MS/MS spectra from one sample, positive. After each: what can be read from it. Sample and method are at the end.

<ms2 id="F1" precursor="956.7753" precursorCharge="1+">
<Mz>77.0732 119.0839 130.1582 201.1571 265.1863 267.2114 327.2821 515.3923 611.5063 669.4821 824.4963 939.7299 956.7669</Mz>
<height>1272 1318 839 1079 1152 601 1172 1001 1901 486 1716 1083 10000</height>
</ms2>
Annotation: The ion is C62H102NO6+. A better scan would help confirm this. RT = 7.7 min

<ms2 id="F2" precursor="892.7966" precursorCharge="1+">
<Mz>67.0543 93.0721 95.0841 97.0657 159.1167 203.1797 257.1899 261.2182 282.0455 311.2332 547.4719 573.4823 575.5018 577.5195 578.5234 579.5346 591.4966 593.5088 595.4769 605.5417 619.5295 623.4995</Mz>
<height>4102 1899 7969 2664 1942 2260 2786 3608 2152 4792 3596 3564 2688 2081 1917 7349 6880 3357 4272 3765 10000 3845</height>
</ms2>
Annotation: By mass alone: 159.1167 C12H15+, 97.0657 C6H9O+, 67.0543 C5H7+. Formula: undetermined. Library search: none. RT = 7.7 min

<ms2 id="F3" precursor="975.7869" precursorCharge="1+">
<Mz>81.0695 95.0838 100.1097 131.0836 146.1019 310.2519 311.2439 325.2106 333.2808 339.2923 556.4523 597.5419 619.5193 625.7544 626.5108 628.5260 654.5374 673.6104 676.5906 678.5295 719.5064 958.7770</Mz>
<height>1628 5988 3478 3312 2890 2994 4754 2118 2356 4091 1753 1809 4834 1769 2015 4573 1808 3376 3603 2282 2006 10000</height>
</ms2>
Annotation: By mass alone: 81.0695 C6H9+. Formula: undetermined. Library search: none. RT = 7.7 min

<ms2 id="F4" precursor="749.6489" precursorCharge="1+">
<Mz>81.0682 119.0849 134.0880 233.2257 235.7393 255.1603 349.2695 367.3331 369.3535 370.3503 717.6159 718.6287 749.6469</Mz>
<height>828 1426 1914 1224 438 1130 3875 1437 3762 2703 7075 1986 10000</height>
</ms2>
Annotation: Precursor loses CH4O to 717.6159. By mass alone: 119.0849 C9H11+. Formula: undetermined. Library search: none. RT = 7.8 min

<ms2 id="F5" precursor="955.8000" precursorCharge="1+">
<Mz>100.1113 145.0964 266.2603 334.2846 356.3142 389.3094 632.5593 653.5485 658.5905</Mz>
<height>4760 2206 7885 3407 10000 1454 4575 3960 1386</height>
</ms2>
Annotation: By mass alone: 145.0964 C6H13N2O2+, 100.1113 C6H14N+. Formula: undetermined. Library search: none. RT = 7.9 min

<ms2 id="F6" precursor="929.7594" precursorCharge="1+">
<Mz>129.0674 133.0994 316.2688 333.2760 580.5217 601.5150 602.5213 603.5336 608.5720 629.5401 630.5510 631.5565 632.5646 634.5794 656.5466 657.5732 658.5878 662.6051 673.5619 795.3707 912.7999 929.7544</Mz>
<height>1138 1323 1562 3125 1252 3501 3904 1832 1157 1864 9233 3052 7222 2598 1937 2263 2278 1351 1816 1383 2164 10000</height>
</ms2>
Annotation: Ion formula probably C61H99O6+. The selected precursor is its M+2 isotope peak. RT = 7.9 min

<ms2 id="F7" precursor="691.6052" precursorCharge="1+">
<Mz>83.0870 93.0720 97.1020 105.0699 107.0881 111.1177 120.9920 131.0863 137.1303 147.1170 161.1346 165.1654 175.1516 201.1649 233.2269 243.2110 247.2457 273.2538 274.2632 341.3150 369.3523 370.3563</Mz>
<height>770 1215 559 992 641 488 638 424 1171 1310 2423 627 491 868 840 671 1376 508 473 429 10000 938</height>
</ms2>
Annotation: C47H79O3+; most likely C47H78O3 as [M+H]+. No structure assigned. Confidence 0.75. RT = 8.0 min.
Peak assignments: 369.3523: C27H45+; 243.2110: C18H27+; 233.2269: C17H29+; 147.1170: C11H15+; 131.0863: C10H11+; 111.1177: C8H15+; 105.0699: C8H9+; 97.1020: C7H13+
Ranked candidates for C47H78O3 [M+H]+: CCCCCCc1cc(C)c(CCCCCCCCC(=O)OC2CCC3(C)C(=CCC4C3CCC3(C)C(C(C)CCCC(C)C)CCC43)C2)o1 (14%); CCCc1oc(CCCCCCCCCCC(=O)OC2CCC3(C)C(=CCC4C3CCC3(C)C(C(C)CCCC(C)C)CCC43)C2)c(C)c1C (10%); CCCCCc1oc(CCCCCCCCC(=O)OC2CCC3(C)C(=CCC4C3CCC3(C)C(C(C)CCCC(C)C)CCC43)C2)c(C)c1C (10%); not listed (66%)

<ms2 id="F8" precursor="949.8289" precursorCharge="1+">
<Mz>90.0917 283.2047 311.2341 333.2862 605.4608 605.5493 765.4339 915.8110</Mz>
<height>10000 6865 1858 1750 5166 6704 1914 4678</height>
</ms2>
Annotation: Ion formula probably C62H109O6+. RT = 8.0 min

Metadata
Acquired on: 6560 Q-TOF LC/MS
Study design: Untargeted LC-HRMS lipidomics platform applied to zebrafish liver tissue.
Run type: pooled QC
Project: Lipidomics of zebrafish liver tissues
